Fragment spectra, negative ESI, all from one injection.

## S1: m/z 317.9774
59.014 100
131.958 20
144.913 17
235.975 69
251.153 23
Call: Probably not a sample metabolite as such: salt cluster ion, C6H11NO8PNaK-. This scan alone may not settle the call. tR 5.8 min. CE 40.

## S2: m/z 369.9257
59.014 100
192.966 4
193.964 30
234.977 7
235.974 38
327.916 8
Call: Reads as inorganic or metal-containing ion. tR 5.8 min. CE 40.

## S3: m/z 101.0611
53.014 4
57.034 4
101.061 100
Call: Ion formula probably C5H9O2-. This scan alone may not settle the call. The spectrum may be mixed. tR 5.9 min. CE 40.
Peaks:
  m/z 57.034 C3H5O- loss of C2H4O
  m/z 101.061 C5H9O2- precursor

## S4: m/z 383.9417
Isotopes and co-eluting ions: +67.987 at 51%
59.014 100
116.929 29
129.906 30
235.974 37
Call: Reads as inorganic or metal-containing ion. tR 5.9 min. CE 40.

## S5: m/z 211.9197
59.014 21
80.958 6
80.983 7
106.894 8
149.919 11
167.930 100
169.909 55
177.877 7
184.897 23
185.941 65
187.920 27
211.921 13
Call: Reads as inorganic or metal-containing ion. tR 5.9 min. CE 40.

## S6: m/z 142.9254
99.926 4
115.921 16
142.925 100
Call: Ion formula probably C3BrN2-. tR 5.9 min. CE 40.

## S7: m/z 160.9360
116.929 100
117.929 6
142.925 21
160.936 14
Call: Reads as inorganic or metal-containing ion. tR 5.9 min. CE 40.

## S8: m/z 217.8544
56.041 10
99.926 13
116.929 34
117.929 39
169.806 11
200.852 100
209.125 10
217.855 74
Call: Reads as inorganic or metal-containing ion. tR 5.9 min. CE 40.

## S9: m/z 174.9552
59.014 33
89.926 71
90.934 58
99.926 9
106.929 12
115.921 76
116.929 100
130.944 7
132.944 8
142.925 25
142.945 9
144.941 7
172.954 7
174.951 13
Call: Reads as inorganic or metal-containing ion. The spectrum may be mixed. tR 5.9 min. CE 40.

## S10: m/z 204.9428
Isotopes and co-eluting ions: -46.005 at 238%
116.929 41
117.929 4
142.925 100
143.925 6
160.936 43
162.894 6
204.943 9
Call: Reads as inorganic or metal-containing ion. tR 6.0 min. CE 40.

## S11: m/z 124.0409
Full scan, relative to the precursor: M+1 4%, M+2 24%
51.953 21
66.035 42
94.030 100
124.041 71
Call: Likely formula C6H7NO2 ([M-H]-, ion C6H6NO2-). tR 6.0 min. CE 40.
Possible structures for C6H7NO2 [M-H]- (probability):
  5-(hydroxymethyl)-1H-pyrrole-2-carbaldehyde, O=Cc1ccc(CO)[nH]1 9%
  2-hydroxy-1-(1H-pyrrol-2-yl)ethanone, O=C(CO)c1ccc[nH]1 (in silico) 6%
  6-(hydroxymethyl)pyridin-3-ol, OCc1ccc(O)cn1 4%
  not listed 81%
Peaks:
  m/z 66.035 C4H4N- loss of C2H2O2
  m/z 94.030 C5H4NO- loss of CH2O
  m/z 124.041 C6H6NO2- precursor

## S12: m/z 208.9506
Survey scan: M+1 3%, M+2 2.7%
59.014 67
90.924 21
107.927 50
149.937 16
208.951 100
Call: Reads as inorganic or metal-containing ion. tR 6.0 min. CE 40.

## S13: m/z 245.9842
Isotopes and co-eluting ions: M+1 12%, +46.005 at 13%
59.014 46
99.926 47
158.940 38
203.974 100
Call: Reads as inorganic or metal-containing ion. tR 6.0 min. CE 40.

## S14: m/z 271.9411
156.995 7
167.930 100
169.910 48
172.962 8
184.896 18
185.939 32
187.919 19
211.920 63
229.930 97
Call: Reads as inorganic or metal-containing ion. tR 6.0 min. CE 40.

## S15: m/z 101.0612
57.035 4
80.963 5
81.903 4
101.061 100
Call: Likely formula C5H10O2 ([M-H]-, ion C5H9O2-). The spectrum may be mixed. tR 6.0 min. CE 40.

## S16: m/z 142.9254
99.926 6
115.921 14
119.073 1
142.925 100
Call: Ion formula probably C3BrN2-. This scan alone may not settle the call. tR 6.1 min. CE 40.

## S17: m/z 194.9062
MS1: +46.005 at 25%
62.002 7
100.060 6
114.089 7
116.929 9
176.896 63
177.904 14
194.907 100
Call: Reads as inorganic or metal-containing ion. tR 6.1 min. CE 40.

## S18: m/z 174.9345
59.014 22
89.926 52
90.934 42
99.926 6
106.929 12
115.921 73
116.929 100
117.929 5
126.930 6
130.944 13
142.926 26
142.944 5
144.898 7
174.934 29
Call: Reads as inorganic or metal-containing ion. The spectrum may be mixed. tR 6.1 min. CE 40.

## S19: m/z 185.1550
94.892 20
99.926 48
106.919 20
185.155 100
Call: Composition C11H21O2-; not identified further. The spectrum may be mixed. tR 6.1 min. CE 40.

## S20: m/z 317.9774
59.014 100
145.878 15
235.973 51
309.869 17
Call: Reads as inorganic or metal-containing ion. tR 6.1 min. CE 40.

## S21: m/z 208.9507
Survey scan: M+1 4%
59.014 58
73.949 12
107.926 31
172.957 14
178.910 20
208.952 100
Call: Reads as inorganic or metal-containing ion. tR 6.1 min. CE 40.

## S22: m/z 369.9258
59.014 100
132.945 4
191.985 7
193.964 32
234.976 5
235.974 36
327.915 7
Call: Reads as inorganic or metal-containing ion. tR 6.2 min. CE 40.

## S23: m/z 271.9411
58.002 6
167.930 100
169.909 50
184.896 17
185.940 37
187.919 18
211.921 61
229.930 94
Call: Reads as inorganic or metal-containing ion. tR 6.2 min. CE 40.

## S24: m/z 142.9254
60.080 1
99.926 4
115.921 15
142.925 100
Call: Ion formula probably C3BrN2-. This scan alone may not settle the call. tR 6.2 min. CE 40.

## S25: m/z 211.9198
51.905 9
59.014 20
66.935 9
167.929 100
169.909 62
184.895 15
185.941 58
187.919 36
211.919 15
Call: Reads as inorganic or metal-containing ion. tR 6.2 min. CE 40.

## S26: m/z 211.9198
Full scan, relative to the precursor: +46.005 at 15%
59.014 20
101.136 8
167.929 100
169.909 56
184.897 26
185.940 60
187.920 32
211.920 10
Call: Reads as inorganic or metal-containing ion. tR 6.3 min. CE 40.

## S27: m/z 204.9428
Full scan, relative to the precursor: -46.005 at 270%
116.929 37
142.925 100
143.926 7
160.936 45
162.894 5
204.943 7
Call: Reads as inorganic or metal-containing ion. tR 6.3 min. CE 40.

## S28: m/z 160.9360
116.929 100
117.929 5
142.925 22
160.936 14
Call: Reads as inorganic or metal-containing ion. tR 6.3 min. CE 40.

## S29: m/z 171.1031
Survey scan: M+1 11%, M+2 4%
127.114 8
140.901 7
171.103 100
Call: Ion formula probably C9H15O3-. tR 6.3 min. CE 40.
Peaks:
  m/z 127.114 C8H15O- loss of CO2
  m/z 171.103 C9H15O3- precursor

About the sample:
Organism or sample type: Mus musculus
Mass spectrometer: Thermo Q Exactive HF hybrid Orbitrap
Study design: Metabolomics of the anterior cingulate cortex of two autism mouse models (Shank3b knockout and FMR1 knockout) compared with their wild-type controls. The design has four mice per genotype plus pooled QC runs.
Strain: C57 (wild-type control for Shank3b)
Material: anterior cingulate cortex
Genotype: wild type
Run details: treatment: WT; sample source: Anterior Cingulate Cortex
Title: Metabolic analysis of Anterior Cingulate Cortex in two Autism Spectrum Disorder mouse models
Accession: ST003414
